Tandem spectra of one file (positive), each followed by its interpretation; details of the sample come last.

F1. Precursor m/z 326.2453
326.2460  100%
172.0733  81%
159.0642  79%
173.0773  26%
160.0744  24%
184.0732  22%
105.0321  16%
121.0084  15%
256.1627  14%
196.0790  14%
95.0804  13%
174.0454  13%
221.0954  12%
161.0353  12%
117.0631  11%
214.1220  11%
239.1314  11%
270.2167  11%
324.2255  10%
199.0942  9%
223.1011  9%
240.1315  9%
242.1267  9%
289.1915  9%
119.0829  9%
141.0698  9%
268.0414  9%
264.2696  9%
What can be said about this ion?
Composition C22H32NO+; not identified further. A better scan would help confirm this. Much of the strong signal is not assigned to this ion. RT = 7.4 min

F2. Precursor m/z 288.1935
175.0608  100%
288.1931  92% "precursor"
188.0670  22%
147.0640  20%
174.0488  18%
146.0564  16%
130.0658  14% "C9H8N+"
175.0960  13%
200.0679  12%
172.0773  12%
132.0823  12%
190.0865  11% "C11H12NO2+ (C7H14 lost)"
104.0483  10% "C7H6N+"
186.0496  10%
160.0353  9%
176.0619  9%
162.0560  9%
152.9973  8%
286.1773  8%
161.0756  7%
148.0826  7%
189.0735  7%
286.2250  7%
91.0474  7%
244.1312  6% "C15H18NO2+ (C3H8 lost)"
258.1427  5%
149.0688  5%
142.8558  4%
What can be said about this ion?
Ion formula probably C18H26NO2+. Class: Quinolines and derivatives. Estimated probability 0.58. RT = 8.3 min

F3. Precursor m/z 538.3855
397.3677  100% "C25H49O3+"
398.3654  54%
282.2751  21%
264.2604  14%
123.1126  14%
85.1025  13%
341.3363  13%
151.1466  12% "C11H19+"
97.0971  12%
364.3523  11%
216.0582  11%
256.2663  11%
293.2253  11%
148.0827  11%
426.3985  11%
271.9320  10%
194.1078  10%
395.3492  10% "C25H47O3+"
346.2882  10%
195.1728  10% "C13H23O+"
368.3818  10%
260.1638  9% "C16H22NO2+"
225.2205  9% "C15H29O+"
244.1159  9%
394.2946  9%
95.0822  9%
284.2804  9%
397.4358  9%
Identity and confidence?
Ion formula probably C27H57NO7P+. Estimated probability 0.75. RT = 8.7 min

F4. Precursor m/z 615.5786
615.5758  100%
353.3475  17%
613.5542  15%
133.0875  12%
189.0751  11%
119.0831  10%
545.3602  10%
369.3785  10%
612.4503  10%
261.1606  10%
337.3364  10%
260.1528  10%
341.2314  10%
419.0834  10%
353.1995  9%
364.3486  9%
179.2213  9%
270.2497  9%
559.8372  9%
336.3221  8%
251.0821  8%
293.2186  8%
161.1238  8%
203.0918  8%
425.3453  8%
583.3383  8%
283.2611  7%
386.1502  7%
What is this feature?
Ion formula probably C38H76N2NaO2+. This ion alone may not settle the call. RT = 10.3 min

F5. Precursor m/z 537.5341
282.2776  100% "C18H36NO+"
281.2961  47% "C18H37N2+"
283.2782  34%
209.1723  13%
299.3002  13%
147.0079  13%
132.0959  12%
283.1215  12%
311.2986  11%
453.7841  11%
457.2870  11%
274.2740  10% "C16H36NO2+"
334.3037  10%
491.9851  10%
201.1696  10%
146.9694  9%
271.2764  9%
301.3070  9% "C19H41O2+"
363.7819  9%
259.1208  9%
271.1850  9%
281.2147  9%
282.0354  9%
517.2769  9%
535.5662  9%
254.2321  9%
264.2695  9% "C18H34N+"
426.8054  9%
Best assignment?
C34H69N2O2+; most likely C34H68N2O2 as [M+H]+. No structure assigned. A better scan would help confirm this. Estimated probability 0.72. RT = 10.7 min.
Candidates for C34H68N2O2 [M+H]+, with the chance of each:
N-[2-(hexadecanoylamino)ethyl]hexadecanamide, CCCCCCCCCCCCCCCC(=O)NCCNC(=O)CCCCCCCCCCCCCCC 0.22
2-hexyl-N-[2-(2-hexyldecanoylamino)ethyl]decanamide, CCCCCCCCC(CCCCCC)C(=O)NCCNC(=O)C(CCCCCC)CCCCCCCC 0.03
other 0.75

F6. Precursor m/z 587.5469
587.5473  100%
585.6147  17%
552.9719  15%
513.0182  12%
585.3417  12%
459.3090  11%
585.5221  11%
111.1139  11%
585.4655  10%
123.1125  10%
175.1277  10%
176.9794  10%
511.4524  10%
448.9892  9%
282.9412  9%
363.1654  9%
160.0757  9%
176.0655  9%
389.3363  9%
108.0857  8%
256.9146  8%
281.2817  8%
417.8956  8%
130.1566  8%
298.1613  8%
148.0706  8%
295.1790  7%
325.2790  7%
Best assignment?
Ion formula probably C36H72N2NaO2+. This ion alone may not settle the call. RT = 10.8 min

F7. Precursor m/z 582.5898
282.2783  100% "C18H36NO+"
299.3027  39% "C18H39N2O+"
341.3482  26%
537.5220  17%
300.3073  15%
342.3530  15%
86.0929  14%
152.0056  13%
324.3256  11% "C21H42NO+"
580.5668  11%
255.2477  10%
103.1217  10% "C5H15N2+"
131.0813  10% "C5H11N2O2+"
309.1771  10%
538.5391  10%
303.2183  10%
284.2800  10%
253.2602  9%
273.2021  9%
304.7850  9%
230.8731  9%
167.0955  8%
219.0606  8%
371.2336  8%
301.2587  8%
281.2907  8%
283.3192  8%
298.2918  8%
Identity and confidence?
Ion formula probably C36H76N3O2+. This ion alone may not settle the call. Estimated probability 0.88. RT = 10.8 min

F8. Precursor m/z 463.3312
251.0802  100% "C15H11N2O2+"
351.2052  34% "C22H27N2O2+"
350.1985  21%
252.0850  20%
352.2076  19%
239.0785  19%
334.1795  7% "C22H24NO2+"
240.0820  6%
333.1928  6% "C22H25N2O+"
343.9629  6%
322.1697  6%
463.3296  5% "precursor"
418.2308  5%
80.9439  5%
289.1186  5%
427.9709  5%
168.8922  5%
238.0793  5%
350.2741  5%
363.2097  5%
157.8532  4%
277.1069  4%
193.8234  4%
253.0810  4%
141.9077  4%
262.1198  4% "C18H16NO+"
263.1233  4%
461.3542  4%
Which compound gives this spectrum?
C30H43N2O2+; most likely C30H42N2O2 as [M+H]+. No structure assigned. A better scan would help confirm this. Estimated probability 0.73. RT = 11.3 min.
Candidates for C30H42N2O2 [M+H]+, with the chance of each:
1,4-bis(octylamino)anthracene-9,10-dione, CCCCCCCCNc1ccc(NCCCCCCCC)c2c1C(=O)c1ccccc1C2=O 0.27
1,4-bis(2-ethylhexylamino)anthracene-9,10-dione, CCCCC(CC)CNc1ccc(NCC(CC)CCCC)c2c1C(=O)c1ccccc1C2=O 0.07
other 0.66

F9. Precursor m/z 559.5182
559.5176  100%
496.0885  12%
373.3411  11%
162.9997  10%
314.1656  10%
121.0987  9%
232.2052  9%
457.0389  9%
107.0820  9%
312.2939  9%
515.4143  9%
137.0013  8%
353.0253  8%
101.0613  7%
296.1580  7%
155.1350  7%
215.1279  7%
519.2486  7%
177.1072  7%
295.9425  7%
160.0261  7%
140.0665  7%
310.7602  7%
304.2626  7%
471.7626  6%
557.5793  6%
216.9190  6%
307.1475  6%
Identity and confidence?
Ion formula probably C34H68N2NaO2+. This ion alone may not settle the call. RT = 11.3 min

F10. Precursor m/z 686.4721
549.4858  100% "C33H66NaO4+"
164.0063  45%
523.4692  34%
643.4318  31% "C33H65NaO8P+ (C2H5N lost)"
545.4531  25% "C33H62NaO4+"
359.0229  21%
546.4528  17% "C34H60NO4+"
285.0040  15%
151.1567  14%
147.0640  14% "C6H11O4+"
299.2582  13% "C18H35O3+"
686.4666  13% "precursor"
616.4985  13%
356.0666  12%
562.5226  11%
282.0665  11%
615.4980  10%
430.0874  10%
629.4832  10%
111.1142  10%
264.9625  10%
644.4258  10% "C32H64NNaO8P+ (C3H6 lost)"
151.1298  10%
207.0293  9% "C10H7O5+"
645.4370  9%
242.2812  9%
294.2828  9%
341.0277  9%
Annotation?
Ion formula probably C35H70NNaO8P+. Estimated probability 0.58. RT = 11.4 min

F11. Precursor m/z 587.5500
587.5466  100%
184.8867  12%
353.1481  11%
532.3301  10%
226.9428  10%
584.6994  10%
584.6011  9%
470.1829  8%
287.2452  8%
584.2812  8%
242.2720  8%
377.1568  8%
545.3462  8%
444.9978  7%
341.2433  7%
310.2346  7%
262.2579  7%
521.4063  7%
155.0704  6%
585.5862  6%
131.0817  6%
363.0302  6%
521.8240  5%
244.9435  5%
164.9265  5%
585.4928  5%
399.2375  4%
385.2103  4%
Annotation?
Ion formula probably C36H72N2NaO2+. This ion alone may not settle the call. RT = 11.5 min

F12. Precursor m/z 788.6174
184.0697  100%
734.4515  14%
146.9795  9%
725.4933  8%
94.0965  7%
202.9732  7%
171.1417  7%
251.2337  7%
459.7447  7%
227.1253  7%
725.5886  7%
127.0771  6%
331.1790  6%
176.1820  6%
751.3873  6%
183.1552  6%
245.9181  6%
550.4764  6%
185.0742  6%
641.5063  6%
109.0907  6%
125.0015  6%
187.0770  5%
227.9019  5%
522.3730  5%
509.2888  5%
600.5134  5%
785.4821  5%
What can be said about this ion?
Composition C44H87NO8P+; not identified further. RT = 11.6 min

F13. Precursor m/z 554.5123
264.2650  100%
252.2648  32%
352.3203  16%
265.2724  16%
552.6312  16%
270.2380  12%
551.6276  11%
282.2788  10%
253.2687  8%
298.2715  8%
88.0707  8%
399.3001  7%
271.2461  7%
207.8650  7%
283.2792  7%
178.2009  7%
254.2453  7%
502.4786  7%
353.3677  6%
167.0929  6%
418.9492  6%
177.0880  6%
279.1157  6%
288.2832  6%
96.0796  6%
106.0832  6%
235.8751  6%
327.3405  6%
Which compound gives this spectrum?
Composition C34H68NO4+; not identified further. Much of the strong signal is not assigned to this ion. RT = 11.9 min

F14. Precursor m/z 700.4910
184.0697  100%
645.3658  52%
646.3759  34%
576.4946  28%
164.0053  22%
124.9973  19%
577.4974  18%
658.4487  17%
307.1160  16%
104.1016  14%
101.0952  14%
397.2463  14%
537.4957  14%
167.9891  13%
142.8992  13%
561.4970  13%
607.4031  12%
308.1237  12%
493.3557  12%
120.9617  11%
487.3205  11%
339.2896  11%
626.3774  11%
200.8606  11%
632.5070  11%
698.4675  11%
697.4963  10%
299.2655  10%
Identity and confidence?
Ion formula probably C38H71NO8P+. RT = 12.0 min

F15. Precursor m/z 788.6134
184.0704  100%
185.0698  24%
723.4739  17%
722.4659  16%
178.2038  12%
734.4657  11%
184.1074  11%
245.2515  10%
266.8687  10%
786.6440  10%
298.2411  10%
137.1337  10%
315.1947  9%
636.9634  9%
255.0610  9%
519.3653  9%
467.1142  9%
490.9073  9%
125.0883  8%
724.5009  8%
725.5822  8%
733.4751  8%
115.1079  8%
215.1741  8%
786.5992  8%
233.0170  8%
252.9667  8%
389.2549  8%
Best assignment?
Ion formula probably C44H87NO8P+. RT = 12.5 min

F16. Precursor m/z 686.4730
549.4883  100%
643.4333  17% "C33H65NaO8P+ (C2H5N lost)"
164.0048  14%
95.0846  14% "C7H11+"
109.0968  13%
550.5009  12%
545.4537  11% "C33H62NaO4+"
111.1141  11%
99.0823  11%
546.4509  10%
206.0806  10% "C11H12NO3+"
520.9067  10%
167.1653  10%
304.8899  10%
644.5366  9%
81.0675  9%
118.0788  9%
254.2456  9% "C16H32NO+"
384.0403  9%
120.9641  9%
239.2318  9%
545.5302  8%
56.0408  8%
151.1444  8%
238.2261  8%
240.2308  8% "C15H30NO+"
285.1724  8%
295.2241  8%
What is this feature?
A weak lead: PE 30:0, C35H70NO8P, [M+Na]+. This ion alone may not settle the call. Estimated probability 0.65. RT = 13.3 min

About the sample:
Source given for the study: Homo sapiens
Instrument: maXis
Preparation in this study: Sputum-derived communities cultured in tubes, sectioned by depth, extracted with solvent; LC-MS/MS on a Bruker maXis.
Study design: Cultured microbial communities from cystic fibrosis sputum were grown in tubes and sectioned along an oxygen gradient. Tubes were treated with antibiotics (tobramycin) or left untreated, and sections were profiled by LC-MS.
Treatment: untreated
Material: sputum culture section
Data set: 3D WinCF Tubes
Tags: cystic fibrosis
